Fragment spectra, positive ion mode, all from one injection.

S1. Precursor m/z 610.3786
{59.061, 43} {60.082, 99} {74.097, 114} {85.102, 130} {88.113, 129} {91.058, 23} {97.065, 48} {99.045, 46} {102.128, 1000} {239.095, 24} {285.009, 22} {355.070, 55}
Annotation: Tentative formulas, best first: C29H56NO12+ (66% of fragment height); C33H56NO7S+ (72% of fragment height). If C29H56NO12+: fragments: 99.045 C5H7O2+, 97.065 C6H9O+, 85.102 C6H13+. Retention 14.5 min. Energy setting: 30.

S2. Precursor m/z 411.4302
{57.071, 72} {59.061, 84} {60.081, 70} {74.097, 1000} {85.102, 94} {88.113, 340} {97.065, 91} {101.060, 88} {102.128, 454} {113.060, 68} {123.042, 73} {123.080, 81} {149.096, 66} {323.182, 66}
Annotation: Tentative formulas, best first: C26H55N2O+ (62% of fragment height). Small ions: 123.080 C8H11O+, 113.060 C6H9O2+, 102.128 C6H16N+, 101.060 C5H9O2+, 97.065 C6H9O+, 88.113 C5H14N+, 85.102 C6H13+, 74.097 C4H12N+, 60.081 C3H10N+, 59.061 C2H7N2+. Retention 15.0 min. Energy setting: 30.

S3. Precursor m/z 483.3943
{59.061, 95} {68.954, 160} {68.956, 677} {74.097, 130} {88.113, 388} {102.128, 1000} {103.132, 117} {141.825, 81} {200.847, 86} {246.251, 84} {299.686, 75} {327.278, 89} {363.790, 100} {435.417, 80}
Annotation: Small ions: 102.128 C6H16N+, 88.113 C5H14N+, 74.097 C4H12N+. Retention 14.6 min. Energy setting: 30.

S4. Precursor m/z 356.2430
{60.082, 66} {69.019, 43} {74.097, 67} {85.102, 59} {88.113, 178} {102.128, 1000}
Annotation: Tentative composition C19H34NO5+. Retention 14.8 min. Energy setting: 30.
Fragment ions: 60.082 = C3H10N+; 74.097 = C4H12N+; 85.102 = C6H13+; 88.113 = C5H14N+; 102.128 = C6H16N+
Ranked candidates for C19H30O5 [M+NH4]+: Dodecyl gallate, CCCCCCCCCCCCOC(=O)c1cc(O)c(O)c(O)c1 (18%); not listed (82%)

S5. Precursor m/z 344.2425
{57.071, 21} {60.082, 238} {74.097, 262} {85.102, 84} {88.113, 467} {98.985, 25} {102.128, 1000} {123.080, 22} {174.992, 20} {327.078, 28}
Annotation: Tentative composition C18H34NO5+. Retention 14.9 min. Energy setting: 30.
Fragment ions: 60.082 = C3H10N+; 74.097 = C4H12N+; 85.102 = C6H13+; 88.113 = C5H14N+; 102.128 = C6H16N+

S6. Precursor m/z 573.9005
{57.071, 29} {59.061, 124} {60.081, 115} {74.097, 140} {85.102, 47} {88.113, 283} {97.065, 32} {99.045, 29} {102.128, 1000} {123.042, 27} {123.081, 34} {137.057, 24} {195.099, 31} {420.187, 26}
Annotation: Small ions: 102.128 C6H16N+, 88.113 C5H14N+, 74.097 C4H12N+, 60.081 C3H10N+, 59.061 C2H7N2+. Retention 14.4 min. Energy setting: 30.

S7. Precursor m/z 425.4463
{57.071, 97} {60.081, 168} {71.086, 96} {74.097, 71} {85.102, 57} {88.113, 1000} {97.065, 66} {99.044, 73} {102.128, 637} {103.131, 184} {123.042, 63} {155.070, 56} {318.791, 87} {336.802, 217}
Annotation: Likely CCCCCCCCC=CCCCCCCCCCCCC(=O)NCCCCC or a close isomer (C27H53NO, [M+NH4]+). Retention 15.0 min. Energy setting: 30.
Fragment ions: 57.071 = C4H9+; 60.081 = C3H10N+; 71.086 = C5H11+; 74.097 = C4H12N+; 85.102 = C6H13+; 88.113 = C5H14N+; 97.065 = C6H9O+; 102.128 = C6H16N+
Ranked candidates for C27H53NO [M+NH4]+: CCCCCCCCC=CCCCCCCCCCCCC(=O)NCCCCC (30%); not listed (70%)

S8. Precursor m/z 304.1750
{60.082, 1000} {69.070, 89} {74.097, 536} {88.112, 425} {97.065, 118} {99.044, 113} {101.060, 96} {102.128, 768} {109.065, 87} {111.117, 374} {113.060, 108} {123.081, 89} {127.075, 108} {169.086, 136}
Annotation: Tentative composition C14H26NO6+. The spectrum may be mixed. Retention 14.9 min. Energy setting: 30.
Fragment ions: 69.070 = C5H9+; 97.065 = C6H9O+; 99.044 = C5H7O2+; 101.060 = C5H9O2+; 109.065 = C7H9O+; 111.117 = C8H15+; 113.060 = C6H9O2+; 123.081 = C8H11O+; 127.075 = C7H11O2+; 169.086 = C9H13O3+

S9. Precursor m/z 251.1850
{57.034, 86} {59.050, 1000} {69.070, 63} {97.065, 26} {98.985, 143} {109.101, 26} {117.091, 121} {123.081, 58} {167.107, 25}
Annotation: Tentatively Tetrapropylene glycol, CC(O)COC(C)COC(C)COC(C)CO or a related isomer (C12H26O5, [M+H]+). Class: Organooxygen compounds. Retention 14.6 min. Energy setting: 30.
Fragment ions: 57.034 = C3H5O+; 59.050 = C3H7O+; 69.070 = C5H9+; 117.091 = C6H13O2+; 123.081 = C8H11O+
Ranked candidates for C12H26O5 [M+H]+: Tetrapropylene glycol, CC(O)COC(C)COC(C)COC(C)CO (32%); CC(O)COCC(C)OC(C)COCC(C)O (7%); 1-[2-[2-(2-hydroxypropoxy)propoxy]propoxy]propan-2-ol, CC(O)COCC(C)OCC(C)OCC(C)O (6%); 3-[3-[3-(3-hydroxypropoxy)propoxy]propoxy]propan-1-ol, OCCCOCCCOCCCOCCCO (4%); not listed (51%)

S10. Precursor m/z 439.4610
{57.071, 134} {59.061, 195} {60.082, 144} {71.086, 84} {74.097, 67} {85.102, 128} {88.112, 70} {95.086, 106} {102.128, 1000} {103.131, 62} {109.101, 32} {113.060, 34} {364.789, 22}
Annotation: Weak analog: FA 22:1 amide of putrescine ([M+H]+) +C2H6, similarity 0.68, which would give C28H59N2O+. Tentative formulas, best first: C28H59N2O+ (77% of fragment height). Small ions: 102.128 C6H16N+, 95.086 C7H11+, 88.112 C5H14N+, 85.102 C6H13+, 74.097 C4H12N+, 71.086 C5H11+, 60.082 C3H10N+, 59.061 C2H7N2+, 57.071 C4H9+. Retention 15.2 min. Energy setting: 30.

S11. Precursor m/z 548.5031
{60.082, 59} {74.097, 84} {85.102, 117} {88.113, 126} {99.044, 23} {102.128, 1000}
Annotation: Tentative formulas, best first: C35H66NO3+ (100% of fragment height). If C35H66NO3+: fragments: 102.128 C6H16N+, 88.113 C5H14N+, 85.102 C6H13+, 74.097 C4H12N+, 60.082 C3H10N+. The spectrum may be mixed. Retention 15.0 min. Energy setting: 30.

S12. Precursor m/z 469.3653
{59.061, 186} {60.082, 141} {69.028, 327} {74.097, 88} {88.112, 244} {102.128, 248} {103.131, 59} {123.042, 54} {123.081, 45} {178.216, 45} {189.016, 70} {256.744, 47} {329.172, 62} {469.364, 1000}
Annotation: Small ions: 123.081 C8H11O+, 102.128 C6H16N+, 88.112 C5H14N+, 74.097 C4H12N+, 60.082 C3H10N+, 59.061 C2H7N2+. Retention 15.0 min. Energy setting: 30.

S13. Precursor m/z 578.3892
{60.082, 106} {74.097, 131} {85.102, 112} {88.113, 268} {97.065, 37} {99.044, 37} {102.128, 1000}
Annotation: Tentative formulas, best first: C29H56NO10+ (87% of fragment height). Small ions: 102.128 C6H16N+, 88.113 C5H14N+, 85.102 C6H13+, 74.097 C4H12N+. Retention 14.4 min. Energy setting: 30.

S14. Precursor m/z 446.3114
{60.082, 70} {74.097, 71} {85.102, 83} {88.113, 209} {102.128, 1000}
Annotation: Tentative formulas, best first: C23H44NO7+ (88% of fragment height). If C23H44NO7+: peaks explained: 102.128 C6H16N+, 88.113 C5H14N+, 85.102 C6H13+, 74.097 C4H12N+, 60.082 C3H10N+. Retention 14.7 min. Energy setting: 30.

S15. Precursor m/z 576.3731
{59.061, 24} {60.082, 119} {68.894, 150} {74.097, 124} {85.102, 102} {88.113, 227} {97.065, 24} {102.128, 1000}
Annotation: Small ions: 102.128 C6H16N+, 88.113 C5H14N+, 85.102 C6H13+, 74.097 C4H12N+, 60.082 C3H10N+. Retention 14.9 min. Energy setting: 30.

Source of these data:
Species: Homo sapiens
MS platform: Thermo Q Exactive Orbitrap
Preparation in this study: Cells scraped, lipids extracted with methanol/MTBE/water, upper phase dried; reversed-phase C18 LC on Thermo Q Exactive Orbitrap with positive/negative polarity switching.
Strain: MiaPaCa-2
Material: pancreatic cancer cells
Extract: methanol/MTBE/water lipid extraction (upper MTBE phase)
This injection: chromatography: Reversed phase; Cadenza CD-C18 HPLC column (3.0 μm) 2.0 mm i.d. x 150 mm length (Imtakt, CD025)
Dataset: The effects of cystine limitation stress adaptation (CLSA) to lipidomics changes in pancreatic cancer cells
